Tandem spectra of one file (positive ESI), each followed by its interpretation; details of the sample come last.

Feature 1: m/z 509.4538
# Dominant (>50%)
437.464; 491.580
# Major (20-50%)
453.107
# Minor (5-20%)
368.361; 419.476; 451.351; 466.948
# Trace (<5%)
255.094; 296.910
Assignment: Tentative composition C32H61O4+. A better scan would help confirm this. Much of the strong signal is not assigned to this ion. RT 3720 s.

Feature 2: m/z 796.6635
# Dominant (>50%)
616.594 [C45H76+•]
# Major (20-50%)
634.611 [C41H80NO3+]
# Minor (5-20%)
604.634; 618.611 [C45H78+•]
# Trace (<5%)
264.188
Assignment: Tentative composition C47H90NO8+. Class: Sphingolipids. RT 3700 s.

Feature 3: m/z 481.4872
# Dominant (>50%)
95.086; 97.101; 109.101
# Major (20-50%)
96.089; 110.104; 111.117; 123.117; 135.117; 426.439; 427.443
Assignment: Fragments with one fitting formula: 135.117 C10H15+, 123.117 C9H15+, 111.117 C8H15+, 109.101 C8H13+, 97.101 C7H13+, 95.086 C7H11+. Formula: undetermined. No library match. RT 3824 s.

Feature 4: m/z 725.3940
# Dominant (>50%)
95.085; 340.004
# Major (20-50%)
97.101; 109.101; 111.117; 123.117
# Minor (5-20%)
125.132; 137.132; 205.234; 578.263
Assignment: Fragments with one fitting formula: 137.132 C10H17+, 125.132 C9H17+, 123.117 C9H15+, 111.117 C8H15+, 109.101 C8H13+, 97.101 C7H13+, 95.085 C7H11+. Formula: undetermined. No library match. RT 3726 s.

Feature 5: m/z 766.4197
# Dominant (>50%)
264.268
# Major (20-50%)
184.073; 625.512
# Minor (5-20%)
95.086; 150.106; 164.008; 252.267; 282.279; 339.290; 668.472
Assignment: Fragments with one fitting formula: 95.086 C7H11+. Formula: undetermined. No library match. RT 3713 s.

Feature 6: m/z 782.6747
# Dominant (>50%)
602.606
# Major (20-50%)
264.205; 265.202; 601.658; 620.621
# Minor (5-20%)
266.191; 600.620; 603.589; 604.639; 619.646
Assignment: Tentative composition C47H90NO7+. What was isolated is the M+2 isotope of that ion. RT 3744 s.

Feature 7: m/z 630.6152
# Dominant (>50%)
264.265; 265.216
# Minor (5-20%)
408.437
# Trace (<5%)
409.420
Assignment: Tentative composition C42H80NO2+. A better scan would help confirm this. RT 3765 s.

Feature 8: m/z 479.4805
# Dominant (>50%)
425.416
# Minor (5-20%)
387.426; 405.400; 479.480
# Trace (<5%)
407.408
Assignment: Tentative composition C32H63O2+. A better scan would help confirm this. Much of the strong signal is not assigned to this ion. RT 3819 s.

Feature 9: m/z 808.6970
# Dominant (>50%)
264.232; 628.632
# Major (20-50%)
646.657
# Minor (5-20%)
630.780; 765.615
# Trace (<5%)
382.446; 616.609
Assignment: The ion is C49H94NO7+. A better scan would help confirm this. RT 3858 s.

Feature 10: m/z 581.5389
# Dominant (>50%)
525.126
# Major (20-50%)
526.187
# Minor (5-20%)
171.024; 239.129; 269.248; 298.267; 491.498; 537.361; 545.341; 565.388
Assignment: Tentative composition C37H71O4+. What was isolated is the M+2 isotope of that ion. RT 3800 s.

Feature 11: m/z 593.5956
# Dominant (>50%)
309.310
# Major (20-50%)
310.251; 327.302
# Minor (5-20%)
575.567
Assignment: Tentative composition C38H77N2O2+. A better scan would help confirm this. Much of the strong signal is not assigned to this ion. RT 3752 s.

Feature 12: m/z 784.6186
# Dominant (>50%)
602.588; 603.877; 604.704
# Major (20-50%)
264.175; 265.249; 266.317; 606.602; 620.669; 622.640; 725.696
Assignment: Tentative composition C45H87NO7P+. Much of the strong signal is not assigned to this ion. RT 3735 s.

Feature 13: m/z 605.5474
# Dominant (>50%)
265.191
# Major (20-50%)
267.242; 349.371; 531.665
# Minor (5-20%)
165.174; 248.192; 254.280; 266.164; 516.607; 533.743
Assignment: The ion is C39H73O4+. A better scan would help confirm this. RT 3800 s.

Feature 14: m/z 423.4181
# Dominant (>50%)
423.419 [precursor]
# Major (20-50%)
369.373 [C24H49O2+ (loss of C4H6)]
# Minor (5-20%)
95.085 [C7H11+]; 97.101 [C7H13+]; 109.101 [C8H13+]; 111.117 [C8H15+]; 123.117 [C9H15+]; 149.133 [C11H17+]; 349.345 [C24H45O+ (loss of C4H10O)]; 405.408 [C28H53O+ (loss of H2O)]
Assignment: Tentatively the lipid FA 28:1 (C28H54O2, [M+H]+). RT 3833 s.

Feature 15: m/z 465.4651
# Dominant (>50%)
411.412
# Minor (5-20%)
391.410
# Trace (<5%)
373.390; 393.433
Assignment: Tentative composition C31H61O2+. This ion alone may not settle the call. Much of the strong signal is not assigned to this ion. RT 3746 s.

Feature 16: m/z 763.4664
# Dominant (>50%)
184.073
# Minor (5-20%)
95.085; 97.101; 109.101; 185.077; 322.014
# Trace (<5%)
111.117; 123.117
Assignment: Fragments with one fitting formula: 109.101 C8H13+, 97.101 C7H13+, 95.085 C7H11+. Formula: undetermined. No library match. RT 3792 s.

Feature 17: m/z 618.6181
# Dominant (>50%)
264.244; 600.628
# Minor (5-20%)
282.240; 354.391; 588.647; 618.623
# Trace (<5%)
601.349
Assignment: The ion is C41H80NO2+. A better scan would help confirm this. Much of the strong signal is not assigned to this ion. RT 3734 s.

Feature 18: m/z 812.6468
# Dominant (>50%)
184.073 [C5H15NO4P+]; 207.998; 423.383 [C27H51O3+]
# Minor (5-20%)
120.966; 339.289 [C21H39O3+]; 390.276 [C20H41NO4P+]; 395.352 [C25H47O3+]; 421.367 [C27H49O3+]; 605.549 [C39H73O4+]; 627.531
Assignment: Tentatively the lipid PE O-42:3 (C47H90NO7P, [M+H]+). RT 3860 s.

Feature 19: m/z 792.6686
# Dominant (>50%)
612.589 [C38H78NO4+]
# Major (20-50%)
262.181 [C16H24NO2+]; 630.611 [C46H78+•]
# Minor (5-20%)
614.601 [C42H78O2+•]
# Trace (<5%)
264.209; 600.637
Assignment: Probably HexCer 42:2;O2, C48H91NO8, as [M+H-H2O]+. RT 3698 s.

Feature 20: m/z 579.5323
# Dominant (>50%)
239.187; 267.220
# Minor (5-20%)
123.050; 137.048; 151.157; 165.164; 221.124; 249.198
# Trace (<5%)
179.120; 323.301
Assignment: The ion is C37H71O4+. A better scan would help confirm this. RT 3788 s.

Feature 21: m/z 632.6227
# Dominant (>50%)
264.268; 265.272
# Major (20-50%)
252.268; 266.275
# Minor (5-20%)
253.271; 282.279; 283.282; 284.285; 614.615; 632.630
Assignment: Tentative composition C42H80NO2+. What was isolated is the M+2 isotope of that ion. RT 3827 s.

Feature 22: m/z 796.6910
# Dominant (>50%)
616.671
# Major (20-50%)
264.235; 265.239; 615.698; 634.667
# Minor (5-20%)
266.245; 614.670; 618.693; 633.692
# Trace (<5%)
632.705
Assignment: Tentative composition C48H92NO7+. What was isolated is the M+2 isotope of that ion. RT 3794 s.

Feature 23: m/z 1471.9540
# Dominant (>50%)
274.969 [C3H10NaO9P2+]
# Minor (5-20%)
95.085 [C7H11+]; 190.213; 256.956; 574.489; 600.508; 917.696; 1262.947; 1298.254; 1316.481
Assignment: Tentative composition C81H142NaO17P2+. RT 3861 s.

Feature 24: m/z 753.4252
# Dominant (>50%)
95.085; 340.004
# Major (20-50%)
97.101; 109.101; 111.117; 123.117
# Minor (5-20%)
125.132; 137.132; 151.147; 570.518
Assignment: Fragments with one fitting formula: 151.147 C11H19+, 137.132 C10H17+, 125.132 C9H17+, 123.117 C9H15+, 111.117 C8H15+, 109.101 C8H13+, 97.101 C7H13+, 95.085 C7H11+. Formula: undetermined. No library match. RT 3840 s.

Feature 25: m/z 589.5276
# Dominant (>50%)
266.284 [C18H36N+]
# Minor (5-20%)
95.086 [C7H11+]; 263.237 [C18H31O+]; 267.287
# Trace (<5%)
97.101; 109.101; 340.357 [C22H46NO+]; 571.469
Assignment: Tentative composition C37H69N2O3+. This ion alone may not settle the call. RT 3708 s.

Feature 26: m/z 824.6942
# Dominant (>50%)
644.624 [C47H80+•]
# Major (20-50%)
662.657
# Minor (5-20%)
632.698; 646.673
# Trace (<5%)
824.702 [precursor]
Assignment: Tentatively the lipid HexCer 43:1;O3 (C49H95NO9, [M+H-H2O]+). RT 3817 s.

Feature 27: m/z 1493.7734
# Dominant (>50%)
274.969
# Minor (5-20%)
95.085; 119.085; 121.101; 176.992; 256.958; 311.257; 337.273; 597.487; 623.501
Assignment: Fragments with one fitting formula: 121.101 C9H13+, 119.085 C9H11+, 95.085 C7H11+. Formula: undetermined. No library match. RT 3846 s.

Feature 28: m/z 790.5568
# Dominant (>50%)
184.073 [C5H15NO4P+]
# Major (20-50%)
322.346 [C22H44N+]
# Minor (5-20%)
185.077; 649.515 [C36H74O7P+]
# Trace (<5%)
164.008; 186.078; 294.314
Assignment: C42H81NO10P+; most likely C42H80NO10P as [M+H]+. No structure assigned. Class: Glycerophospholipids. A better scan would help confirm this. RT 3727 s.

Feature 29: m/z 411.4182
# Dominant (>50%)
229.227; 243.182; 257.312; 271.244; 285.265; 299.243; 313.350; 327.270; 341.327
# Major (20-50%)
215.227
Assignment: Tentative composition C27H55O2+. A better scan would help confirm this. Much of the strong signal is not assigned to this ion. RT 3746 s.

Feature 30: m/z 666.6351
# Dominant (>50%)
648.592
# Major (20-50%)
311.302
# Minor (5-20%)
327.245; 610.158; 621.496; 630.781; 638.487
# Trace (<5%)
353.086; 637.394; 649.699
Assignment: The ion is C42H84NO4+. A better scan would help confirm this. Much of the strong signal is not assigned to this ion. RT 3761 s.

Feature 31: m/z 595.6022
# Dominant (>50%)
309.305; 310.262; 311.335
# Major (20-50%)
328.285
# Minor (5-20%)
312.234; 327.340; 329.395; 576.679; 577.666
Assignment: Tentative composition C38H77N2O2+. What was isolated is the M+2 isotope of that ion. RT 3758 s.

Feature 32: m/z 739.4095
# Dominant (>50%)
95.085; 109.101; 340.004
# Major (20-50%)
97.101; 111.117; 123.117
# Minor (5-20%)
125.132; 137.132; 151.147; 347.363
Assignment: Fragments with one fitting formula: 137.132 C10H17+, 125.132 C9H17+, 123.117 C9H15+, 111.117 C8H15+, 109.101 C8H13+, 97.101 C7H13+, 95.085 C7H11+. Formula: undetermined. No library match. RT 3788 s.

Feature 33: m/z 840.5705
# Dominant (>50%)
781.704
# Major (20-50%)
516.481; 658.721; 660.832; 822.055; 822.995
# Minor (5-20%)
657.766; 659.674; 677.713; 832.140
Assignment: Tentative composition C46H83NO10P+. RT 3779 s.

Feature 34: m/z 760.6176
# Dominant (>50%)
184.073 [C5H15NO4P+]
# Minor (5-20%)
340.292; 367.320 [C23H43O3+]; 368.323; 369.332; 370.339; 371.342; 619.601 [C41H79O3+]
# Trace (<5%)
97.101 [C7H13+]; 339.289
Assignment: Tentative composition C43H87NO7P+. Class: Glycerophospholipids. RT 3748 s.

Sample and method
Sample origin: Mus musculus
Mass spectrometer: LTQ Orbitrap Velos
Extract: MPLEx chloroform/methanol, lipid phase
Material: brain cortex
Treatment: mock (PBS)
Time: 4 days
Strain: C57BL/6J
Method: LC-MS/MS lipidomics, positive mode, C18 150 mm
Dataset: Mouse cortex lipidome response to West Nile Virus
